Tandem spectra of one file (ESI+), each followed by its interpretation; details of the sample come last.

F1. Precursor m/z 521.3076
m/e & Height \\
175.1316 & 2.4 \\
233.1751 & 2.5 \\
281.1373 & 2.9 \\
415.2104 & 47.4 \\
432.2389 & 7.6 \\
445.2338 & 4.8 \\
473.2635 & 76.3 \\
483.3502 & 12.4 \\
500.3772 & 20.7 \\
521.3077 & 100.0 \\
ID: Tentative composition C24H50KO9+. A better scan would help confirm this. Much of the strong signal is not assigned to this ion. Observed at 0.6 min.

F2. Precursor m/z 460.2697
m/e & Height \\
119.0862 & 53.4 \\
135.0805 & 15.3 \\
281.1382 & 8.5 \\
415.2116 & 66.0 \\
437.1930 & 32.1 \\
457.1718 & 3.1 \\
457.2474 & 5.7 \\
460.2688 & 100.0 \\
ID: Neutral losses: C2H7N to 415.2116. Fragment formulas: 415.2116 C24H31O6+, 281.1382 C15H21O5+, 135.0805 C9H11O+, 119.0862 C9H11+. Tentative composition C26H38NO6+. Estimated probability 0.59. Observed at 0.6 min.

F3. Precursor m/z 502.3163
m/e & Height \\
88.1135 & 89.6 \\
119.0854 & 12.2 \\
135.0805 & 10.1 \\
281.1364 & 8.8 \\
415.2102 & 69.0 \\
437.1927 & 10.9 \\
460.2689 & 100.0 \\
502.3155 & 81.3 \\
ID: Neutral losses: C3H6 to 460.2689. Small ions: 119.0854 C9H11+. No confident formula. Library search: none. Observed at 0.6 min.

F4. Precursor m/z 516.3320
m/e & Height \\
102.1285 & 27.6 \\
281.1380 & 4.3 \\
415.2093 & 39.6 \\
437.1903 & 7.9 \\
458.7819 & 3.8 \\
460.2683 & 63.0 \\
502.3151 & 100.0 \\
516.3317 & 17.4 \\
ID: Neutral losses: C4H8 to 460.2683. Small ions: 102.1285 C6H16N+. Formula candidates: C30H46NO6+ 0.63. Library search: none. Observed at 0.6 min.

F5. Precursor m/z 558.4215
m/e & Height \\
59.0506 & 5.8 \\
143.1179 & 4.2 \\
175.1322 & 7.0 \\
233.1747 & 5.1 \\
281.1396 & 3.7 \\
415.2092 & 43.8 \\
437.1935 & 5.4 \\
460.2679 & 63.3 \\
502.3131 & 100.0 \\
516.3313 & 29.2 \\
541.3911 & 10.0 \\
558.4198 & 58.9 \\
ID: Main product ions: 541.3911 C27H57O10+, 233.1747 C12H25O4+, 175.1322 C9H19O3+. Tentative composition C27H60NO10+. Much of the strong signal is not assigned to this ion. Observed at 0.6 min.

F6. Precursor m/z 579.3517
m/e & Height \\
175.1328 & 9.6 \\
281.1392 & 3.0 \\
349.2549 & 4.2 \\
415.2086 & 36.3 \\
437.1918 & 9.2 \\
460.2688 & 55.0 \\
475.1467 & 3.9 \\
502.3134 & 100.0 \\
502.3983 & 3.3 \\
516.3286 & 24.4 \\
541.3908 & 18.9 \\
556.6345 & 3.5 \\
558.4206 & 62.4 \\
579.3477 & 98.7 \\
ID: Tentative composition C27H56KO10+. This ion alone may not settle the call. Observed at 0.6 min.

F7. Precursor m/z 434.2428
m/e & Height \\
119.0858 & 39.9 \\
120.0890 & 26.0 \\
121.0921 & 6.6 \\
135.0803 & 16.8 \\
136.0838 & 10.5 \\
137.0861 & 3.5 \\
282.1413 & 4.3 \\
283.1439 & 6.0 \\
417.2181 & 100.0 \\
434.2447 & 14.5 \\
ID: Neutral losses: NH3 to 417.2181. Small ions: 119.0858 C9H11+. Formula candidates: C26H32N3O3+ 0.79. Top candidate: [M+H]+ of C26H31N3O3. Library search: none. Observed at 0.6 min.

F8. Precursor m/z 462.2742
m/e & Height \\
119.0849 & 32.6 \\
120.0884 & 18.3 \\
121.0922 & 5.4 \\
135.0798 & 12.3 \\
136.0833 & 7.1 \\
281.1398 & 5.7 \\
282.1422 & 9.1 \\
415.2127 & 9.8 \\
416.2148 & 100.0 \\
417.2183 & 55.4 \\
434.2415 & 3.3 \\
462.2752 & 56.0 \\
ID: Neutral losses: C2H7N to 417.2183. Small ions: 119.0849 C9H11+. No confident formula. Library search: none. Observed at 0.6 min.

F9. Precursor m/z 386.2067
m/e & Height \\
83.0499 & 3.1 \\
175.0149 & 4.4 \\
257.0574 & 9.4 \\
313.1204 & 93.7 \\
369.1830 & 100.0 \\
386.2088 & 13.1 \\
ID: Tentative composition C19H33NO5P+. Estimated probability 0.57. Observed at 0.8 min.

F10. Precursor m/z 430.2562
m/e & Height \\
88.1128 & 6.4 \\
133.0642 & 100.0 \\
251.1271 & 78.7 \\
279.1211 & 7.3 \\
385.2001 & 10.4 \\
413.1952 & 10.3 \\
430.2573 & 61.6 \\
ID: Neutral losses: C2H7N to 385.2001. Small ions: 88.1128 C5H14N+. Formula candidates: C25H36NO5+ 0.16. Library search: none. Observed at 0.9 min.

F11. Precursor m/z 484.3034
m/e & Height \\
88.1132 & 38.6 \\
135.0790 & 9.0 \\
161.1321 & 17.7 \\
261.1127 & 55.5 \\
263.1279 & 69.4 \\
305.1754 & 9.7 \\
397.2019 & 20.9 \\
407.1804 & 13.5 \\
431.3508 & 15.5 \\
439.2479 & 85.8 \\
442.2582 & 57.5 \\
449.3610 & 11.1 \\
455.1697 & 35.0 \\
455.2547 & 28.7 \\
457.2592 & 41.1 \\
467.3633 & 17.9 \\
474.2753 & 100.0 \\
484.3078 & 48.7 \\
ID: Neutral losses: C3H6 to 442.2582. Small ions: 161.1321 C12H17+. No confident formula. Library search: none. Observed at 1.0 min.

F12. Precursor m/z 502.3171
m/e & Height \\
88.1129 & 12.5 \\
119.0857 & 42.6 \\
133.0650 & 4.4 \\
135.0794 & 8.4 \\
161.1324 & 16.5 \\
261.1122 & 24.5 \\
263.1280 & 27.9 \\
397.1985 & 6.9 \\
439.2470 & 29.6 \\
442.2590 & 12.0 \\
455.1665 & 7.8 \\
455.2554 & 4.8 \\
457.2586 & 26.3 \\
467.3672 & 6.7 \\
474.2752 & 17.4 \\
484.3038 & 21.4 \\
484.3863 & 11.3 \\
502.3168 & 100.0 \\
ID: Neutral losses: C2H7N to 457.2586. Small ions: 161.1324 C12H17+, 119.0857 C9H11+, 88.1129 C5H14N+. Formula candidates: C29H44NO6+ 0.89. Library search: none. Observed at 1.0 min.

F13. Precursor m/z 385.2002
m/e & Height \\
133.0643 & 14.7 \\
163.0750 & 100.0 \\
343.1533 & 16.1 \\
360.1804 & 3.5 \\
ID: Neutral losses: C3H6 to 343.1533. Likely formula C23H28O5 ([M+H]+, ion C23H29O5+). A better scan would help confirm this. Estimated probability 0.74. Observed at 1.0 min.

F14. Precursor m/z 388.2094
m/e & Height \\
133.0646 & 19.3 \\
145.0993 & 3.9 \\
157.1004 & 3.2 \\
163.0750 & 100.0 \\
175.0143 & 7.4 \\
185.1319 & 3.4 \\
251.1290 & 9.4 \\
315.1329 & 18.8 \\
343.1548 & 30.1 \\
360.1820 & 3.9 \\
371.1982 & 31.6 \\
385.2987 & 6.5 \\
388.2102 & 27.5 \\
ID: Tentative composition C22H30NO5+. A better scan would help confirm this. Estimated probability 0.72. Observed at 1.0 min.

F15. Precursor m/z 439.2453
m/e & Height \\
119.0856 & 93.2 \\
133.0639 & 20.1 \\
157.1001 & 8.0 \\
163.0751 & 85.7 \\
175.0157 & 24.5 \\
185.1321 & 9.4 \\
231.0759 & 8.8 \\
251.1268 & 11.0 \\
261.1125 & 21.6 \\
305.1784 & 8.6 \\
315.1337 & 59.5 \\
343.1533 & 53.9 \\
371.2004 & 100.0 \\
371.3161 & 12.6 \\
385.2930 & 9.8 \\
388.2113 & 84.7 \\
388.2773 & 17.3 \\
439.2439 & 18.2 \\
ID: Tentative composition C25H36NaO5+. Estimated probability 0.56. Observed at 1.0 min.
Structure candidates for C25H36O5 [M+Na]+, most likely first: Caseamembrin f, C=CC(=C)CCC1(C)C(C)CC(O)C2(C=O)C(C=O)=CC(OC(=O)C(C)CC)CC12 (32%) | other (68%)

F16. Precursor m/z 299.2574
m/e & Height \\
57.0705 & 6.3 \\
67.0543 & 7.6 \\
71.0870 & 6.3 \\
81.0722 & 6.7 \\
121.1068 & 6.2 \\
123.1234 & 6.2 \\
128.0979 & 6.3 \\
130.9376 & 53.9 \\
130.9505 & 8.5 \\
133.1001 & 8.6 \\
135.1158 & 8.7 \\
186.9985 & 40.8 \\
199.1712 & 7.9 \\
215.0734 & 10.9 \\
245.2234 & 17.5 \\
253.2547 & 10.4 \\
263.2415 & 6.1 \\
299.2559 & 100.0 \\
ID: Tentative composition C18H35O3+. Observed at 1.0 min.

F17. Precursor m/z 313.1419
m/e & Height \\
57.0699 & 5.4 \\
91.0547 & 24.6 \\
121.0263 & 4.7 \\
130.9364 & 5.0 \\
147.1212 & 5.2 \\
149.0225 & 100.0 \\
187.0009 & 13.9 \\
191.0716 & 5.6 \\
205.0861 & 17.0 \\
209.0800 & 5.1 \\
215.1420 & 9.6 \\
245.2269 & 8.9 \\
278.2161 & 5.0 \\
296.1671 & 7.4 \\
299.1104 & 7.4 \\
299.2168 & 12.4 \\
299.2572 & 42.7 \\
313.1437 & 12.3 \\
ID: Fragments: 215.1420 C15H19O+, 209.0800 C11H13O4+, 205.0861 C12H13O3+, 149.0225 C8H5O3+, 91.0547 C7H7+, 57.0699 C4H9+. Tentative composition C19H21O4+. Likely class: Benzene and substituted derivatives. Estimated probability 0.66. Observed at 1.1 min.
Structure candidates for C19H20O4 [M+H]+, most likely first: Benzyl butyl phthalate, CCCCOC(=O)c1ccccc1C(=O)OCc1ccccc1 (10%) | other (90%)

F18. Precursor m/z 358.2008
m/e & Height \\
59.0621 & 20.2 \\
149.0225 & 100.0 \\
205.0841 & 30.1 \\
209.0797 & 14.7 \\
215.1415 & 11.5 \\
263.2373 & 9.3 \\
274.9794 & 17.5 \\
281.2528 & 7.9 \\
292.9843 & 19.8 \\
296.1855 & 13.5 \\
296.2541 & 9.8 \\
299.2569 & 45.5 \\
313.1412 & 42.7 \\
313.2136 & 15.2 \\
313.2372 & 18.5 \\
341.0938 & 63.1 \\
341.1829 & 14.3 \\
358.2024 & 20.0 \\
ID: Main product ions: 209.0797 C11H13O4+, 149.0225 C8H5O3+. Tentative composition C21H28NO4+. Observed at 1.1 min.

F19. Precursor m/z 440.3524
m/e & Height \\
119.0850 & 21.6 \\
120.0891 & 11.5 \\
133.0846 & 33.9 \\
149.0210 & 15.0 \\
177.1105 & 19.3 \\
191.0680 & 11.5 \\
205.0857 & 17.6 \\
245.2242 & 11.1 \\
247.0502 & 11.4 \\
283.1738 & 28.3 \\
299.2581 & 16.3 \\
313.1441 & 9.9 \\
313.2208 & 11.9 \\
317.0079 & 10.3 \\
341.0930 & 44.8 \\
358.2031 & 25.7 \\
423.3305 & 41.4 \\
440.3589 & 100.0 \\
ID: Small ions: 119.0850 C9H11+. No confident formula. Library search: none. Observed at 1.1 min.

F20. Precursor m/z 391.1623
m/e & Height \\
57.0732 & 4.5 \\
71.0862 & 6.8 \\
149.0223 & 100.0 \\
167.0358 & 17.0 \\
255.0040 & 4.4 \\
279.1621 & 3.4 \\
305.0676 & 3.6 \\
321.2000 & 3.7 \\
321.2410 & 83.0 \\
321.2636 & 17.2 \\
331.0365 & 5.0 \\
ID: Likely formula C21H24N2O4 ([M+Na]+, ion C21H24N2NaO4+). Estimated probability 0.82. Observed at 1.1 min.
Structure candidates for C21H24N2O4 [M+Na]+, most likely first: Carmoterol, COc1ccc(CC(C)NCC(O)c2ccc(O)c3[nH]c(=O)ccc23)cc1 (13%) | other (87%)

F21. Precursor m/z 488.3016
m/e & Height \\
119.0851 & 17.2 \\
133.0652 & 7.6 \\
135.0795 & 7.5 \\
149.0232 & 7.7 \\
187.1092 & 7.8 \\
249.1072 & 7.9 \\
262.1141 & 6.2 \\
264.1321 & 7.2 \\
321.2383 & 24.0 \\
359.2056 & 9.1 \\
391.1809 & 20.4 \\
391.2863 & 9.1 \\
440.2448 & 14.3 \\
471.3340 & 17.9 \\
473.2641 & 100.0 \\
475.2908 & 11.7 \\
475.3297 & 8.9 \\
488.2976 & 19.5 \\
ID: Tentative composition C28H42NO6+. This spectrum alone may not be enough to confirm it. Much of the strong signal is not assigned to this ion. Observed at 1.1 min.

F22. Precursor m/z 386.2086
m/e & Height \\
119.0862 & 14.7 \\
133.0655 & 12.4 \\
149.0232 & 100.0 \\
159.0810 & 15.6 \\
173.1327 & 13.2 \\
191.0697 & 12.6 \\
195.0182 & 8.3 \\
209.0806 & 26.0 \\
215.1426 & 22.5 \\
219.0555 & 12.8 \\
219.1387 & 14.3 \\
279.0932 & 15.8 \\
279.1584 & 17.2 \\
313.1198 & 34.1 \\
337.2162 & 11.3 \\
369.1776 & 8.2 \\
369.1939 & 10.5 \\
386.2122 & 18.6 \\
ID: Peaks explained: 313.1198 C17H17N2O4+, 149.0232 C8H5O3+. Tentative composition C21H28N3O4+. Estimated probability 0.73. Observed at 1.1 min.

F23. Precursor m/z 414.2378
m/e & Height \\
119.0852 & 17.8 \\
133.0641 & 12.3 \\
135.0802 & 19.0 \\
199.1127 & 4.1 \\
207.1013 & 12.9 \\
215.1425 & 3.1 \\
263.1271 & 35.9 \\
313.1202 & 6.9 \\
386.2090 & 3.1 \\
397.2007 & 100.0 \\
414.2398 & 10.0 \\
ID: Small ions: 119.0852 C9H11+. Formula candidates: C23H32N3O4+ 0.24. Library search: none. Observed at 1.1 min.

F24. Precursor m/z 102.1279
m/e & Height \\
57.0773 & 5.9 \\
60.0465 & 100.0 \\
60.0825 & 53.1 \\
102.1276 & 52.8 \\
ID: Tentative composition C6H16N+. Much of the strong signal is not assigned to this ion. Observed at 1.2 min.

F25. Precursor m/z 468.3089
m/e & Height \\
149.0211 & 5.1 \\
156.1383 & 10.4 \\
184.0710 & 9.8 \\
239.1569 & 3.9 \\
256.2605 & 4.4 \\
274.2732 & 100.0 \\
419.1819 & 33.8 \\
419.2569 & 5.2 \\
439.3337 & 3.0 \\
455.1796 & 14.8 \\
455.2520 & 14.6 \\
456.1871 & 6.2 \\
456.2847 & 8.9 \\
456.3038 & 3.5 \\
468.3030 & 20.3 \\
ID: Tentative composition C22H47NO7P+. Likely class: Glycerophospholipids. Estimated probability 0.57. Observed at 1.2 min.

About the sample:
Organism: Homo sapiens
Material: plasma
Study: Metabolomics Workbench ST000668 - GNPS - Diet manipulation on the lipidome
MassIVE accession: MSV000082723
